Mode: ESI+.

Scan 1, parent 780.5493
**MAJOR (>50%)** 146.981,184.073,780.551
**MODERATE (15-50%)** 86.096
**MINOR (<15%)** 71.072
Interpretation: C44H79NO8P+; most likely C44H78NO8P as [M+H]+. No structure assigned. Likely class: Glycerophospholipids. This scan alone may not settle the call. tR 951 s.
Assigned peaks: 780.551 = precursor; 86.096 = C5H12N+

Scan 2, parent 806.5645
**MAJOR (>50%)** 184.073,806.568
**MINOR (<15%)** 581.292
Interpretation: C46H81NO8P+; most likely C46H80NO8P as [M+H]+. No structure assigned. Likely class: Glycerophospholipids. This scan alone may not settle the call. tR 1042 s.

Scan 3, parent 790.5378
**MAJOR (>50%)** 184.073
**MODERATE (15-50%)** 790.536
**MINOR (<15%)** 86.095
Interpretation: Composition C45H77NO8P+; not identified further. This scan alone may not settle the call. tR 1216 s.
Assigned peaks: 790.536 = precursor; 86.095 = C5H12N+

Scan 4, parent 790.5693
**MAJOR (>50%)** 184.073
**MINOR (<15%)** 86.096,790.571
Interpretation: Tentative composition C46H81NO7P+. This scan alone may not settle the call. tR 1050 s.
Assigned peaks: 790.571 = precursor; 86.096 = C5H12N+

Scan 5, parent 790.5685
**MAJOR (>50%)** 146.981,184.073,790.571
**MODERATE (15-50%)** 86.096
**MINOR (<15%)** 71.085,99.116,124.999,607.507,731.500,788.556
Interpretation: Tentative composition C44H82NNaO7P+. Likely class: Glycerophospholipids. tR 1040 s.
Assigned peaks: 790.571 = precursor; 146.981 = C2H5NaO4P+; 86.096 = C5H12N+; 71.085 = C5H11+

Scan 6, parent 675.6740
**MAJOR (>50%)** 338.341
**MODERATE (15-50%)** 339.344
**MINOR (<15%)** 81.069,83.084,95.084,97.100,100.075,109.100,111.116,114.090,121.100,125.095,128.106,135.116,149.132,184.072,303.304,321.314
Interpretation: Composition C44H87N2O2+; not identified further. tR 1066 s.

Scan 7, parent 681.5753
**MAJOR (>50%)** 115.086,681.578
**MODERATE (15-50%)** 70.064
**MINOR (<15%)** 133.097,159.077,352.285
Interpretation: Tentative formulas, best first: C40H77N2O6+, score 0.53. Assuming C40H77N2O6+: fragments: 133.097 C5H13N2O2+, 115.086 C5H11N2O+, 70.064 C4H8N+. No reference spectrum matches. tR 1128 s.

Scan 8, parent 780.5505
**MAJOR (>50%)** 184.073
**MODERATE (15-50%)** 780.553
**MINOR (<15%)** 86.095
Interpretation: C44H79NO8P+; most likely C44H78NO8P as [M+H]+. No structure assigned. Likely class: Glycerophospholipids. tR 1213 s.
Assigned peaks: 780.553 = precursor; 86.095 = C5H12N+

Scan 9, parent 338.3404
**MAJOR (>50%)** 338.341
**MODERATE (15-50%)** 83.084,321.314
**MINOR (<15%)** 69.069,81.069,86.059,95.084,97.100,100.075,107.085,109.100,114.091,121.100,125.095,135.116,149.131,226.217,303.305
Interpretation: Tentatively the lipid FA 22:1 amide (C22H43NO, [M+H]+). tR 1063 s.
Assigned peaks: 338.341 = precursor; 149.131 = C11H17+; 135.116 = C10H15+; 125.095 = C8H13O+; 121.100 = C9H13+; 114.091 = C6H12NO+; 109.100 = C8H13+; 107.085 = C8H11+; 100.075 = C5H10NO+; 97.100 = C7H13+; 95.084 = C7H11+; 86.059 = C4H8NO+; 83.084 = C6H11+; 81.069 = C6H9+; 69.069 = C5H9+

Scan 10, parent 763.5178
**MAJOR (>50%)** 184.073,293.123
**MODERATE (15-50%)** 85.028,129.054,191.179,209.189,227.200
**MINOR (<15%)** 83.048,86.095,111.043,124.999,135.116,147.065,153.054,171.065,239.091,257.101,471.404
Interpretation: By mass alone: 171.065 C8H11O4+, 153.054 C8H9O3+, 129.054 C6H9O3+, 111.043 C6H7O2+, 85.028 C4H5O2+. No formula scored well. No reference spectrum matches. tR 1043 s.

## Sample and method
Sample origin: Mus musculus
MS platform: impact II
Preparation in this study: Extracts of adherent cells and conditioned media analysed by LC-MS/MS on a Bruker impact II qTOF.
Study design: Murine airway epithelial LA-4 cells and RAW264.7 macrophages were exposed to Burkholderia thailandensis at two multiplicities of infection and sampled at several times after exposure. Cell extracts and conditioned media were profiled by LC-MS/MS, alongside bacterial monocultures and unexposed cells.
Time: 24 h post exposure
Strain: LA-4
Treatment: exposed to B. thailandensis
Material: cells
Project: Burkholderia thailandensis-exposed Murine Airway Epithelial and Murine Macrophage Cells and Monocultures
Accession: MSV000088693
